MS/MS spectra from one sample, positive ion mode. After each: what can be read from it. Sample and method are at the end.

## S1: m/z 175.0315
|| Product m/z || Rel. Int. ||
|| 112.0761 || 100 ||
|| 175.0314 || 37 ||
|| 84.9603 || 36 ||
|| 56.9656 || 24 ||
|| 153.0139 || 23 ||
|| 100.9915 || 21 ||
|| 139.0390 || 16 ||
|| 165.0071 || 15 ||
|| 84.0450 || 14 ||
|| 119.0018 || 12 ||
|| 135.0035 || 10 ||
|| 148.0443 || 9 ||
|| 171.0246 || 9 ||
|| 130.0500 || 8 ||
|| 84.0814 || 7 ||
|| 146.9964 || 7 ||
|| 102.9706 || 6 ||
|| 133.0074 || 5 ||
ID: Small ions: 130.0500 C5H8NO3+. No confident formula. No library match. tR 1.2 min.

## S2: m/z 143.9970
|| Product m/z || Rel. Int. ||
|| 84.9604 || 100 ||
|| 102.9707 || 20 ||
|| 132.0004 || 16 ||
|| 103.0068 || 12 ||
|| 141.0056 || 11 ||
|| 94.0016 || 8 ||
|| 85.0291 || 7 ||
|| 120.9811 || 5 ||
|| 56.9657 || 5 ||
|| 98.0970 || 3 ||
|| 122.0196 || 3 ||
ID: Likely inorganic or metal-containing ion. This scan alone may not settle the call. tR 1.3 min.

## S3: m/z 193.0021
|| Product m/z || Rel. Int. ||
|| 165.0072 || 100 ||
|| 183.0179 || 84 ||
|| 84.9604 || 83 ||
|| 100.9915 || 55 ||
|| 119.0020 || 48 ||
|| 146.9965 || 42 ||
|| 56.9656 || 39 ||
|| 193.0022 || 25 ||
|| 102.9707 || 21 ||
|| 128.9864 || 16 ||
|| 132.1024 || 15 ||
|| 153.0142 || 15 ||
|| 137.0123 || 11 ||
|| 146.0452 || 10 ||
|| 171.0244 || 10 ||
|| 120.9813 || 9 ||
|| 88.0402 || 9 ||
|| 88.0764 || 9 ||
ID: Probably not a sample metabolite as such: calcium adduct ion, CaC4H9O6+. tR 1.3 min.

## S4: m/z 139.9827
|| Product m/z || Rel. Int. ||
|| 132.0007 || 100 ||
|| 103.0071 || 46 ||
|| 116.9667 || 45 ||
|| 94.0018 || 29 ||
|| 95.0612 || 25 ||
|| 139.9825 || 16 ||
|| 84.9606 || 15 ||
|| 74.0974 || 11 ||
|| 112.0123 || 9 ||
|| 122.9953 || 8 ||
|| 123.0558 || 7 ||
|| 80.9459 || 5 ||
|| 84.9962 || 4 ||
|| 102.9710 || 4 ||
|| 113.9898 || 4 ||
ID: Likely inorganic or metal-containing ion. This scan alone may not settle the call. tR 1.3 min.

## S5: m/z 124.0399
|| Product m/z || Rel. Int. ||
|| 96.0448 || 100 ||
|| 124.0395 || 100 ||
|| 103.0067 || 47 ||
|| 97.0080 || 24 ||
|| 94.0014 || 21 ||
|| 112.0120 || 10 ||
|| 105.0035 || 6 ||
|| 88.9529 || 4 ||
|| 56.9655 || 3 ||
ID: Composition C6H6NO2+; not identified further. tR 1.3 min.

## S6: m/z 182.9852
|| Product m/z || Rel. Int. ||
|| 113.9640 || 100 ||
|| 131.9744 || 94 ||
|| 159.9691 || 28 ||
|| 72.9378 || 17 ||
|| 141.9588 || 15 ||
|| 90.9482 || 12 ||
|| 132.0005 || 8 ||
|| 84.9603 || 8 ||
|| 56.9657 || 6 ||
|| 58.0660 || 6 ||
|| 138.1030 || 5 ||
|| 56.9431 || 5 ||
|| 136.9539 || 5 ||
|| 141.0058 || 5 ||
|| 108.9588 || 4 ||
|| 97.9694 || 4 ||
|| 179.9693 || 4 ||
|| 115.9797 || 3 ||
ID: Likely inorganic or metal-containing ion. tR 1.3 min.

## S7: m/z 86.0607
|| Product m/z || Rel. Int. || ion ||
|| 86.0606 || 100 || precursor ||
|| 56.9656 || 17 ||  ||
|| 69.0580 || 16 ||  ||
|| 68.0502 || 8 || C4H6N+ ||
|| 69.0342 || 6 || C4H5O+ ||
|| 57.0343 || 2 || C3H5O+ ||
|| 58.0296 || 2 || C2H4NO+ ||
|| 58.0660 || 1 || C3H8N+ ||
|| 56.0502 || 1 || C3H6N+ ||
|| 71.9525 || 1 ||  ||
|| 71.0736 || 1 ||  ||
|| 54.0346 || 1 || C3H4N+ ||
|| 53.0029 || 1 ||  ||
ID: Likely formula C4H7NO ([M+H]+, ion C4H8NO+). tR 1.3 min.

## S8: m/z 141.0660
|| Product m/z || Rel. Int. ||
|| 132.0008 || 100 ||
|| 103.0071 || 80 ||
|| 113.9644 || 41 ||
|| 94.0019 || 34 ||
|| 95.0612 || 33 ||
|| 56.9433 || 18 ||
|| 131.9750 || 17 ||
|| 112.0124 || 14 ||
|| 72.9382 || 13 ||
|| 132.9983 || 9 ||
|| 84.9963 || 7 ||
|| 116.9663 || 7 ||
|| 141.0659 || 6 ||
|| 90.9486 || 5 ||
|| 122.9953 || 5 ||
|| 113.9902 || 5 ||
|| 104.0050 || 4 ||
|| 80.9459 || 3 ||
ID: Likely formula C6H8N2O2 ([M+H]+, ion C6H9N2O2+). Some main peaks are unassigned, so the spectrum may be mixed. tR 1.3 min.

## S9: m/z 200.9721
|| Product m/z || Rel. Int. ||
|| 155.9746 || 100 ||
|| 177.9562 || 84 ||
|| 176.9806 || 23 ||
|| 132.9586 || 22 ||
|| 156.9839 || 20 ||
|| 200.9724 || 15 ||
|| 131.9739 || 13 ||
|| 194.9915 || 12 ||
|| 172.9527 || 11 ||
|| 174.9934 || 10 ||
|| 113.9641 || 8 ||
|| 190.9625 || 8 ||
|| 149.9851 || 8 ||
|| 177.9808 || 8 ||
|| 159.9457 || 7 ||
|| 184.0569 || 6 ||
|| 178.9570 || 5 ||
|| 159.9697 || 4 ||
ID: Likely inorganic or metal-containing ion. tR 1.3 min.

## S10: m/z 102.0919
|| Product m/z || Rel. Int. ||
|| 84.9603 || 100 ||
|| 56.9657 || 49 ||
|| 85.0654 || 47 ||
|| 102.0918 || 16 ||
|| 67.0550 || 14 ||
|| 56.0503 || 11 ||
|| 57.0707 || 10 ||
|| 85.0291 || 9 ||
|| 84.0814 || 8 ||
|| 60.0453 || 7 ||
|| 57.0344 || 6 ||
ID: Ion formula probably C5H12NO+. This ion alone may not settle the call. Some main peaks are unassigned, so the spectrum may be mixed. tR 1.2 min.

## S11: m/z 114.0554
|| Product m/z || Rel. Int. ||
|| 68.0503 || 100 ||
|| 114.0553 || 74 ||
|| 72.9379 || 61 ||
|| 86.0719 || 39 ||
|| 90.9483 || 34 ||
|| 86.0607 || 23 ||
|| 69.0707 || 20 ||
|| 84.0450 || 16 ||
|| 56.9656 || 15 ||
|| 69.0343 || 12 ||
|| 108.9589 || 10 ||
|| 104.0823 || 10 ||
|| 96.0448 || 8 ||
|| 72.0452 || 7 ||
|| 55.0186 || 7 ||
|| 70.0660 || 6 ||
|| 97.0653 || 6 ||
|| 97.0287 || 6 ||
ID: Composition C5H8NO2+; not identified further. tR 1.2 min.

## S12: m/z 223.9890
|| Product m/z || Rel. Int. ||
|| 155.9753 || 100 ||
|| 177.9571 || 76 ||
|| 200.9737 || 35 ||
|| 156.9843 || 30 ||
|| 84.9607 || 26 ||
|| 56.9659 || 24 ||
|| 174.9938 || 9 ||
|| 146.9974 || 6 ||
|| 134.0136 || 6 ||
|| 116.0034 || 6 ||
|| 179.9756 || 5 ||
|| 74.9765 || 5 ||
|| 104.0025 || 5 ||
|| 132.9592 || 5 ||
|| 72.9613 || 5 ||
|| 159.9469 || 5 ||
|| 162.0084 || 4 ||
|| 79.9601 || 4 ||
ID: Likely inorganic or metal-containing ion. tR 1.3 min.

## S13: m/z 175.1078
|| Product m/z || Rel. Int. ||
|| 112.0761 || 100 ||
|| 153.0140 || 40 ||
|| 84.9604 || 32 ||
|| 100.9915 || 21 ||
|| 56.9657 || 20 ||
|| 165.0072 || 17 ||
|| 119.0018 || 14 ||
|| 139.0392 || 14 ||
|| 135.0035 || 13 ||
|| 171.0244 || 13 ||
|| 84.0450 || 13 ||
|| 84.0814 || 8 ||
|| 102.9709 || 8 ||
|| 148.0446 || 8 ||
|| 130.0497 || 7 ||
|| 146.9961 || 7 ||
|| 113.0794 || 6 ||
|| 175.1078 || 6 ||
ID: Likely formula C7H14N2O3 ([M+H]+, ion C7H15N2O3+). Some main peaks are unassigned, so the spectrum may be mixed. tR 1.2 min.

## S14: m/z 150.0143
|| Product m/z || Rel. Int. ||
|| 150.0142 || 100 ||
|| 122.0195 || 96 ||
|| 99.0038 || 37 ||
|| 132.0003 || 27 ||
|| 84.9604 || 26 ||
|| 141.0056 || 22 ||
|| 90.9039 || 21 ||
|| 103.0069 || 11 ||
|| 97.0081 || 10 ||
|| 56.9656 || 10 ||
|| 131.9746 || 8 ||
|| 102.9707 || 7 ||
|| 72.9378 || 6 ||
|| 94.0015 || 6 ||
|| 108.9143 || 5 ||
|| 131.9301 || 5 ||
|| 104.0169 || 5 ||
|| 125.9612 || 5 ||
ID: Likely inorganic or metal-containing ion. This scan alone may not settle the call. tR 1.3 min.

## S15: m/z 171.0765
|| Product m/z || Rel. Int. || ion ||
|| 171.0765 || 100 || precursor ||
|| 124.0872 || 23 ||  ||
|| 125.0712 || 21 || C6H9N2O+ ||
|| 96.0687 || 17 ||  ||
|| 89.0714 || 3 || C3H9N2O+ ||
|| 109.0765 || 3 || C6H9N2+ ||
|| 125.0905 || 3 ||  ||
|| 84.9602 || 2 ||  ||
|| 72.0451 || 2 || C3H6NO+ ||
|| 153.0144 || 2 ||  ||
|| 97.0766 || 1 || C5H9N2+ ||
|| 126.0749 || 1 ||  ||
ID: Composition C7H11N2O3+; not identified further. tR 1.2 min.

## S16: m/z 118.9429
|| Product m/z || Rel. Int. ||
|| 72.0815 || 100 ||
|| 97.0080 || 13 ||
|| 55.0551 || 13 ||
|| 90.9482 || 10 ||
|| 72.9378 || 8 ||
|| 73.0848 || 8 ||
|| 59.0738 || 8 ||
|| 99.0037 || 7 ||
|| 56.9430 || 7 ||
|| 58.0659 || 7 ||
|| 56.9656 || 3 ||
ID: Probably not a sample metabolite as such: iron adduct ion, FeCH3O3+. tR 1.3 min.

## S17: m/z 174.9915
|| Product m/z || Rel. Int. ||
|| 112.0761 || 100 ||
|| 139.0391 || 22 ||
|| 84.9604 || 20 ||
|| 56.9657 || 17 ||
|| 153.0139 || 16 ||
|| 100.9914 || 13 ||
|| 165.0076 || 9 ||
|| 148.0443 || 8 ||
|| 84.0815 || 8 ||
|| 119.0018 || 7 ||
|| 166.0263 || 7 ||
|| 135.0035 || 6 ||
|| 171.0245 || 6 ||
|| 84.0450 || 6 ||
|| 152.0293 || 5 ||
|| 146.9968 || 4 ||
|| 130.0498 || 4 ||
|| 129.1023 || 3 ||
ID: Neutral losses: C2H2O3 to 100.9914. No confident formula. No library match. tR 1.2 min.

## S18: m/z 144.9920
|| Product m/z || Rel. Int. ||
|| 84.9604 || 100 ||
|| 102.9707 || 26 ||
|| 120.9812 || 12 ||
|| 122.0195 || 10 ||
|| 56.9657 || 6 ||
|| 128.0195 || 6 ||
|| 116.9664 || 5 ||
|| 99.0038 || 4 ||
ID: Likely inorganic or metal-containing ion. tR 1.3 min.

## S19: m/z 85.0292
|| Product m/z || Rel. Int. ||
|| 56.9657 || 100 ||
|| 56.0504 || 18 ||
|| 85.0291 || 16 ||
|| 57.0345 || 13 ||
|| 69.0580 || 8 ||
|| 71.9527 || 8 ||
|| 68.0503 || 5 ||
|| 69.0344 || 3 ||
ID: Ion formula probably C4H5O2+. tR 1.4 min.

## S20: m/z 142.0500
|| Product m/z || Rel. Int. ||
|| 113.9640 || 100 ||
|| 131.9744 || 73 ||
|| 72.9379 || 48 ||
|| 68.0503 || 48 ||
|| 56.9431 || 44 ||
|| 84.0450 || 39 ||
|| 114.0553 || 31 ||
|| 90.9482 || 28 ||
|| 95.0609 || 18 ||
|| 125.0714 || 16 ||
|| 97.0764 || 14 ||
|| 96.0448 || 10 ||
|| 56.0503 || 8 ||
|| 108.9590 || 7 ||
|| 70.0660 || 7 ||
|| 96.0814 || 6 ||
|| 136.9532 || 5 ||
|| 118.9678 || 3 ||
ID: Composition C6H8NO3+; not identified further. This ion alone may not settle the call. Some main peaks are unassigned, so the spectrum may be mixed. tR 1.2 min.

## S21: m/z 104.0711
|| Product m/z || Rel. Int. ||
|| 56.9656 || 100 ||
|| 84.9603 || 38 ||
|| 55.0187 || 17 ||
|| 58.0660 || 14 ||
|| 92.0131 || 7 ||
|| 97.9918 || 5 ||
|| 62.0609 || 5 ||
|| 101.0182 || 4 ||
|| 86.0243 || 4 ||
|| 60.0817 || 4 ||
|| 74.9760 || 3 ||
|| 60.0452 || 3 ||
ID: Likely formula C4H9NO2 ([M+H]+, ion C4H10NO2+). Some main peaks are unassigned, so the spectrum may be mixed. tR 1.2 min.

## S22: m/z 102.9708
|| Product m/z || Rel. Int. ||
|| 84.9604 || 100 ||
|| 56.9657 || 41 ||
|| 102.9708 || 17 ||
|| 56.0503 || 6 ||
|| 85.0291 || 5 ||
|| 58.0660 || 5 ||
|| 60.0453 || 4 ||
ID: Probably not a sample metabolite as such: calcium adduct ion, CaC2H2NNa+. tR 1.2 min.

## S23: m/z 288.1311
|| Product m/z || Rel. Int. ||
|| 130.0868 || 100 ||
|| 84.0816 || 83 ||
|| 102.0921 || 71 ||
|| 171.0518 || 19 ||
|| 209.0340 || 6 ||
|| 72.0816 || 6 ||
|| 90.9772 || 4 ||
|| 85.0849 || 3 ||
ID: Small ions: 102.0921 C5H12NO+, 84.0816 C5H10N+, 72.0816 C4H10N+. Possible markers: 84.0816 (lysine or pipecolate immonium). No confident formula. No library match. tR 1.3 min.

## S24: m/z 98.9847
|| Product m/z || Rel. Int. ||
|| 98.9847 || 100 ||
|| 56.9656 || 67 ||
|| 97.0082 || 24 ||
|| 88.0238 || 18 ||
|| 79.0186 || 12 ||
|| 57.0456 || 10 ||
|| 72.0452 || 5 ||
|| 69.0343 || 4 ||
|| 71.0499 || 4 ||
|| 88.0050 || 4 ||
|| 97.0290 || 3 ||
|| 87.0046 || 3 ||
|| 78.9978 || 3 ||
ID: Ion formula probably C2H4KO2+. This spectrum alone may not be enough to confirm it. Some main peaks are unassigned, so the spectrum may be mixed. tR 1.2 min.

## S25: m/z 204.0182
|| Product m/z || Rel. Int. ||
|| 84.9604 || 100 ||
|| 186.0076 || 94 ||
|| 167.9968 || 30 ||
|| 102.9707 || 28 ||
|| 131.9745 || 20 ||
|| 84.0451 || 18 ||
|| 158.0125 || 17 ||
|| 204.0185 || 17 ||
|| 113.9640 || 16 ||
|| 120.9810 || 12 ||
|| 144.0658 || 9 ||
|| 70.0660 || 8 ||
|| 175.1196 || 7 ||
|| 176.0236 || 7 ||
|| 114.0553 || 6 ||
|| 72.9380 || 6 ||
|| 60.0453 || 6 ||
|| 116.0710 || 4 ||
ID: Probably not a sample metabolite as such: calcium adduct ion, CaC5H10NO5+. tR 1.4 min.

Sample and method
Organism: Equus caballus
Run details: method: dd-MS2 acquisition; health: equine metabolic syndrome; material: blood plasma
Study: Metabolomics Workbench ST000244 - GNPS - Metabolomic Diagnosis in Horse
